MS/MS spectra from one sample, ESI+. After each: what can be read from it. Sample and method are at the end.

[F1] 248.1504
103.037:5 "C4H7O3+", 113.037:5, 118.088:10, 137.047:6, 144.106:5, 145.051:4 "C6H9O4+", 189.075:20 "C8H13O5+ (loss of C3H9N)", 248.149:100 "C11H22NO5+ precursor"
Annotation: Best ion formula, uncertain: C11H22NO5+. RT = 0.5 min

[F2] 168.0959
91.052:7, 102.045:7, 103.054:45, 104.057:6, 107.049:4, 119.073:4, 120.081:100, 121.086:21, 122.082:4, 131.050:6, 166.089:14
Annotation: No confident formula. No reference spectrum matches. RT = 0.8 min

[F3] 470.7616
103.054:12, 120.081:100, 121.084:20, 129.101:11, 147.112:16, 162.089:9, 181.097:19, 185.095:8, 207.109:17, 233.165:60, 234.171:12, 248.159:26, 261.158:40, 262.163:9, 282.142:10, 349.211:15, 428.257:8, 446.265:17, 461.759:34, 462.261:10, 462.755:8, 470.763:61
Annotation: Small ions: 147.112 C6H15N2O2+, 120.081 C8H10N+, 103.054 C8H7+. No confident formula. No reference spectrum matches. RT = 4.4 min

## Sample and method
Sample origin: Homo sapiens
Instrument: maXis
Study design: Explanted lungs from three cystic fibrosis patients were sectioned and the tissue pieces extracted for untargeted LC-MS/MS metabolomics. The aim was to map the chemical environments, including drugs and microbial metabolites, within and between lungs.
Clinical group: cystic fibrosis
Material: lung tissue
Extract: ethyl acetate:methanol:water 2:2:1
Data set: Cystic Fibrosis Human lung tissue
Keywords: cystic fibrosis, human tissue, lung
